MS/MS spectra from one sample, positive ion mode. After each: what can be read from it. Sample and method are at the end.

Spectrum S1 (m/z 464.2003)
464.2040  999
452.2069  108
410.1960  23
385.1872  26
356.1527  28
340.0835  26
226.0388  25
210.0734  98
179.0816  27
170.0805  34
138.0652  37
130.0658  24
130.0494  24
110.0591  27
Not annotated. RT = 7.6 min

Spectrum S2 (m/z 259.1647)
243.1377  430 [C16H19O2+ loss of CH4]
217.1220  981 [C14H17O2+ loss of C3H6]
159.0803  602 [C11H11O+ loss of C6H12O]
155.0849  399 [C12H11+ loss of C5H12O2]
143.0849  307 [C11H11+ loss of C6H12O2]
131.0848  619 [C10H11+ loss of C7H12O2]
129.0691  553 [C10H9+ loss of C7H14O2]
117.0690  999 [C9H9+ loss of C8H14O2]
115.0534  279 [C9H7+ loss of C8H16O2]
113.0587  451 [C6H9O2+ loss of C11H14]
111.0431  859 [C6H7O2+ loss of C11H16]
105.0688  589 [C8H9+ loss of C9H14O2]
95.0844  348 [C7H11+ loss of C10H12O2]
95.0480  223 [C6H7O+ loss of C11H16O]
Ion formula probably C17H23O2+. The call may need more than this one scan. RT = 8.6 min

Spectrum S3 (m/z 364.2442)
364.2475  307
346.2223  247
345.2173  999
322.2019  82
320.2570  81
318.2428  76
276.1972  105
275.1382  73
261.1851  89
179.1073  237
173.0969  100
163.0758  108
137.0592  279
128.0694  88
Ion formula probably C21H34NO4+. Some main peaks are unassigned, so the spectrum may be mixed. RT = 7.1 min

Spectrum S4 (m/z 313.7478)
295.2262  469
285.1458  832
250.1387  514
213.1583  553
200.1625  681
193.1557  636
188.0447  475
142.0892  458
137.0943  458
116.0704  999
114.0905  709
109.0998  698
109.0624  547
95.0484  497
No annotation. RT = 7.2 min

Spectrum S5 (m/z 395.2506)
378.2284  94 [C21H32NO5+ loss of NH3]
377.2428  102 [C21H33N2O4+ loss of H2O]
360.2183  105 [C21H30NO4+ loss of H2O + NH3]
335.2411  53
334.2353  321 [C20H32NO3+ loss of CH3NO2]
292.1997  54
269.1946  136
268.1913  514 [C15H26NO3+ loss of C6H9NO2]
267.1810  72
232.1344  55 [C14H18NO2+ loss of C7H17NO3]
181.0824  103 [C5H13N2O5+]
149.0232  76 [C8H5O3+]
129.0733  126
128.0699  999 [C6H10NO2+]
Ion formula probably C21H35N2O5+. RT = 7.7 min

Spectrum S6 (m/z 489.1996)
489.2052  157
473.1801  258
472.1767  999
444.1775  108 [C25H27NNaO5+ loss of CH3NO]
391.1393  148
390.1371  710
372.1257  87
344.1302  133 [C22H18NO3+ loss of C4H12NNaO3]
301.0896  132
279.1698  147
213.1590  89
185.1633  130 [C10H21N2O+]
120.0802  299 [C8H10N+]
105.0687  265
Ion formula probably C26H30N2NaO6+. This ion alone may not settle the call. RT = 7.2 min

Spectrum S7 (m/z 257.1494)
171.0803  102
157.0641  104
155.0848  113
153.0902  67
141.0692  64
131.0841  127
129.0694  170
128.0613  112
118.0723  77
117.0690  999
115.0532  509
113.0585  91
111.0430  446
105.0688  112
Formula candidates: C17H21O2+, score 0.29. RT = 8.4 min

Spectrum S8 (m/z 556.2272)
556.2314  105 [C25H38N3O9S+ precursor]
481.1998  164 [C23H33N2O7S+ loss of C2H5NO2]
427.1880  189 [C20H31N2O6S+ loss of C5H7NO3]
410.1810  221
409.1787  999
340.0854  106 [C15H18NO6S+]
339.1008  210 [C15H19N2O5S+]
325.1654  129
324.1628  590
306.1525  117
239.0624  99
236.0740  135
195.0843  79
130.0490  111 [C5H8NO3+]
C25H38N3O9S+; most likely C25H37N3O9S as [M+H]+. No structure assigned. Class: Carboxylic acids and derivatives. RT = 7.4 min

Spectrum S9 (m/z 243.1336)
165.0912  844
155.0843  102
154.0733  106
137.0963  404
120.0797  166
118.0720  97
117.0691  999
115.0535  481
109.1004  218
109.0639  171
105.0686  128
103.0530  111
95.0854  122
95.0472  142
Formula candidates: C11H19N2O4+, score 0.23; C16H19O2+, score 0.19. RT = 8.0 min

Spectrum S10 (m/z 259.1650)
243.1379  420 [C16H19O2+ loss of CH4]
217.1221  999 [C14H17O2+ loss of C3H6]
159.0804  612 [C11H11O+ loss of C6H12O]
155.0849  381 [C12H11+ loss of C5H12O2]
143.0849  292 [C11H11+ loss of C6H12O2]
131.0848  568 [C10H11+ loss of C7H12O2]
129.0691  549 [C10H9+ loss of C7H14O2]
117.0689  996 [C9H9+ loss of C8H14O2]
115.0533  275 [C9H7+ loss of C8H16O2]
113.0587  452 [C6H9O2+ loss of C11H14]
111.0431  831 [C6H7O2+ loss of C11H16]
105.0688  556 [C8H9+ loss of C9H14O2]
95.0843  333 [C7H11+ loss of C10H12O2]
95.0480  225 [C6H7O+ loss of C11H16O]
Ion formula probably C17H23O2+. The call may need more than this one scan. RT = 8.5 min

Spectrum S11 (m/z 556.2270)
556.2325  109 [C25H38N3O9S+ precursor]
481.1985  192 [C23H33N2O7S+ loss of C2H5NO2]
427.1890  165 [C20H31N2O6S+ loss of C5H7NO3]
410.1808  226
409.1790  999
381.1830  85
340.0852  170 [C15H18NO6S+]
339.1004  337 [C15H19N2O5S+]
325.1656  139
324.1620  661
306.1530  90
239.0625  119
236.0744  154
130.0490  129 [C5H8NO3+]
C25H38N3O9S+; most likely C25H37N3O9S as [M+H]+. No structure assigned. Class: Carboxylic acids and derivatives. RT = 7.3 min

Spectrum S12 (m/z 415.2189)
398.1960  142 [C23H28NO5+ loss of NH3]
355.2071  119
354.2059  347 [C22H28NO3+ loss of CH3NO2]
289.1625  107
288.1599  600 [C17H22NO3+ loss of C6H9NO2]
270.1485  136 [C17H20NO2+ loss of C6H11NO3]
253.1207  94 [C17H17O2+ loss of C6H14N2O3]
229.0856  238 [C14H13O3+ loss of C9H18N2O2]
212.0797  93
211.0756  440 [C14H11O2+]
149.0233  178 [C8H5O3+]
129.0719  95
128.0703  999 [C6H10NO2+]
105.0702  94 [C8H9+]
C23H31N2O5+; most likely C23H30N2O5 as [M+H]+. No structure assigned. RT = 7.2 min

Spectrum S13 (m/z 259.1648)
243.1379  327 [C16H19O2+ loss of CH4]
217.1222  729 [C14H17O2+ loss of C3H6]
159.0805  500 [C11H11O+ loss of C6H12O]
155.0848  336 [C12H11+ loss of C5H12O2]
143.0849  240 [C11H11+ loss of C6H12O2]
141.0694  198 [C11H9+ loss of C6H14O2]
131.0848  510 [C10H11+ loss of C7H12O2]
129.0691  464 [C10H9+ loss of C7H14O2]
117.0689  999 [C9H9+ loss of C8H14O2]
115.0534  342 [C9H7+ loss of C8H16O2]
113.0587  383 [C6H9O2+ loss of C11H14]
111.0430  786 [C6H7O2+ loss of C11H16]
105.0688  483 [C8H9+ loss of C9H14O2]
95.0845  262 [C7H11+ loss of C10H12O2]
Ion formula probably C17H23O2+. The call may need more than this one scan. RT = 8.5 min

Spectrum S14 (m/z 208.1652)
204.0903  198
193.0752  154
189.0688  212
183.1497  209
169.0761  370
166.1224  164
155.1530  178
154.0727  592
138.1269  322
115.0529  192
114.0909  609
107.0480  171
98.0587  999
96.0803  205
By mass alone: 155.1530 C9H19N2+. RT = 7.1 min

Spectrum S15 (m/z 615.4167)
615.4211  163 [C33H55N6O5+ precursor]
502.3384  351
474.3432  165
390.2567  145
389.2542  636 [C21H33N4O3+]
344.2338  195 [C20H30N3O2+]
340.2592  399
277.1742  149
276.1703  872
248.1757  874 [C14H22N3O+]
228.1781  144
227.1756  999
199.1804  577 [C11H23N2O+]
135.0909  984 [C8H11N2+]
[M+H]+ of C33H54N6O5; probably GameXPeptide F, CC(C)CC1NC(=O)C(Cc2ccc(N)cc2)NC(=O)C(CC(C)C)NC(=O)C(CC(C)C)NC(=O)C(CC(C)C)NC1=O or a near isomer. Class: Carboxylic acids and derivatives. RT = 8.5 min.
Chance of each structure for C33H54N6O5 [M+H]+: GameXPeptide F, CC(C)CC1NC(=O)C(Cc2ccc(N)cc2)NC(=O)C(CC(C)C)NC(=O)C(CC(C)C)NC(=O)C(CC(C)C)NC1=O (0.73) | other (0.27)

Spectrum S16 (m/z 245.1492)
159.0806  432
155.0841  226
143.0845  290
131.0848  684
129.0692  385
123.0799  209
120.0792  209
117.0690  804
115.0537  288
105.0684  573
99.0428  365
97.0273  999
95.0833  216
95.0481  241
Formula candidates: C16H21O2+, score 0.32. RT = 7.8 min

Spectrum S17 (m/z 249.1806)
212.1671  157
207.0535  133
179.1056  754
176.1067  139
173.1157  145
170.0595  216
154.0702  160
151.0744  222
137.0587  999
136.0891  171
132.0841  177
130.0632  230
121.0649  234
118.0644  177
Unknown. RT = 7.2 min

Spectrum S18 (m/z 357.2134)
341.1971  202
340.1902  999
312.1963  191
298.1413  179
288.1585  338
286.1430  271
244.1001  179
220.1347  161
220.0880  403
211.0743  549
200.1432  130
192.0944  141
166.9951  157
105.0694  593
Neutral losses: NH3 to 340.1902, C3H9N to 298.1413. RT = 7.6 min

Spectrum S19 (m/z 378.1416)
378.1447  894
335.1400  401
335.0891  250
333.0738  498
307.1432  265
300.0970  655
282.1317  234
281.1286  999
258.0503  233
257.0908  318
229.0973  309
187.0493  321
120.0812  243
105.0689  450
Neutral losses: C6H6 to 300.0970. Formula candidates: C21H20N3O4+, score 0.30; C19H25NO5P+, score 0.13. RT = 7.3 min

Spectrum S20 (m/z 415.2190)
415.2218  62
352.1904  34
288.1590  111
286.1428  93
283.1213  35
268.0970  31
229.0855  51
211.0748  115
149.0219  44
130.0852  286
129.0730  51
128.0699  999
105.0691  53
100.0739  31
Formula candidates: C23H31N2O5+, score 0.33. RT = 7.6 min

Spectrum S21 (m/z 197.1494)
195.1363  266
181.1215  834 [C11H17O2+ loss of CH4]
169.1336  189
154.0721  506
125.0585  152 [C7H9O2+ loss of C5H12]
124.1114  266
113.0591  285 [C6H9O2+ loss of C6H12]
111.0432  999 [C6H7O2+ loss of C6H14]
107.0845  142 [C8H11+ loss of C4H10O2]
107.0484  249 [C7H7O+ loss of C5H14O]
98.0594  812
97.0640  129 [C6H9O+ loss of C6H12O]
95.0838  319 [C7H11+ loss of C5H10O2]
95.0485  210 [C6H7O+ loss of C6H14O]
Ion formula probably C12H21O2+. RT = 7.4 min

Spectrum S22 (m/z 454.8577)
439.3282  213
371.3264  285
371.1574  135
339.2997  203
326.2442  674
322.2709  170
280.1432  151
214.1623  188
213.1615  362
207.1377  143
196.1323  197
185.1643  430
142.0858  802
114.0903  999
Not annotated. RT = 7.8 min

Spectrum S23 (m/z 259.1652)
259.1691  999 [C17H23O2+ precursor]
243.1378  102 [C16H19O2+ loss of CH4]
217.1221  239 [C14H17O2+ loss of C3H6]
159.0804  146 [C11H11O+ loss of C6H12O]
155.0850  86 [C12H11+ loss of C5H12O2]
143.0849  70 [C11H11+ loss of C6H12O2]
131.0849  135 [C10H11+ loss of C7H12O2]
129.0691  126 [C10H9+ loss of C7H14O2]
117.0690  226 [C9H9+ loss of C8H14O2]
115.0534  65 [C9H7+ loss of C8H16O2]
113.0587  110 [C6H9O2+ loss of C11H14]
111.0431  192 [C6H7O2+ loss of C11H16]
105.0688  136 [C8H9+ loss of C9H14O2]
95.0844  80 [C7H11+ loss of C10H12O2]
Ion formula probably C17H23O2+. The call may need more than this one scan. RT = 8.5 min

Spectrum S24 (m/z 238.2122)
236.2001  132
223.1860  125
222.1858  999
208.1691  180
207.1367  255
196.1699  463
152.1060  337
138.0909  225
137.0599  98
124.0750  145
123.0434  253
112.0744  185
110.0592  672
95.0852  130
Formula candidates: C15H28NO+, score 0.21. RT = 8.4 min

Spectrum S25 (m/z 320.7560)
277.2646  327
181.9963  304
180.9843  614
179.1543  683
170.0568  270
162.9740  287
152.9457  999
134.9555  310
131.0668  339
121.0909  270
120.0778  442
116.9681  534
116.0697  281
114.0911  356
By mass alone: 116.0697 C5H10NO2+. RT = 7.3 min

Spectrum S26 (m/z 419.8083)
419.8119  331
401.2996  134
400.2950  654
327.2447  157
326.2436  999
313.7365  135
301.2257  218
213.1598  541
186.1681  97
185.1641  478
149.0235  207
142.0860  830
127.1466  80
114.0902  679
By mass alone: 127.1466 C9H19+. RT = 7.7 min

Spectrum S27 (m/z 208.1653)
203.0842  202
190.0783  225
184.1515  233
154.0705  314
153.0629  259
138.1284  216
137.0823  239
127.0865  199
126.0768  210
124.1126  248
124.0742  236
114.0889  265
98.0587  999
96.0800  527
Not annotated. RT = 7.1 min

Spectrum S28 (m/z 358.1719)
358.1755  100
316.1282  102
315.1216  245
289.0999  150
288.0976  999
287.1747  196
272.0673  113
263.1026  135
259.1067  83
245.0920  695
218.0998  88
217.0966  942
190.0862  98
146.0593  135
Reads as metal adduct ion. RT = 7.9 min

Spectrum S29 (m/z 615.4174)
615.4220  195 [C33H55N6O5+ precursor]
587.4274  175 [C32H55N6O4+ loss of CO]
502.3377  453
474.3438  225
390.2567  180
389.2541  804 [C21H33N4O3+]
344.2331  184 [C20H30N3O2+]
340.2591  455
276.1700  914
248.1753  972 [C14H22N3O+]
228.1793  182
227.1744  820 [C12H23N2O2+]
199.1806  605 [C11H23N2O+]
135.0913  999 [C8H11N2+]
[M+H]+ of C33H54N6O5; probably GameXPeptide F, CC(C)CC1NC(=O)C(Cc2ccc(N)cc2)NC(=O)C(CC(C)C)NC(=O)C(CC(C)C)NC(=O)C(CC(C)C)NC1=O or a near isomer. Class: Carboxylic acids and derivatives. RT = 8.5 min.
Chance of each structure for C33H54N6O5 [M+H]+: GameXPeptide F, CC(C)CC1NC(=O)C(Cc2ccc(N)cc2)NC(=O)C(CC(C)C)NC(=O)C(CC(C)C)NC(=O)C(CC(C)C)NC1=O (0.73) | other (0.27)

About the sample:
Source: Photorhabdus or Xenorhabdus
MS platform: impact
Preparation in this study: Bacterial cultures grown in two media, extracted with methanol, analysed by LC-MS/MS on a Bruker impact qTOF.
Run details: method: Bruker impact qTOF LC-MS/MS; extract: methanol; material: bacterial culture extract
Dataset: PhotoXeno Thai screen
Tags: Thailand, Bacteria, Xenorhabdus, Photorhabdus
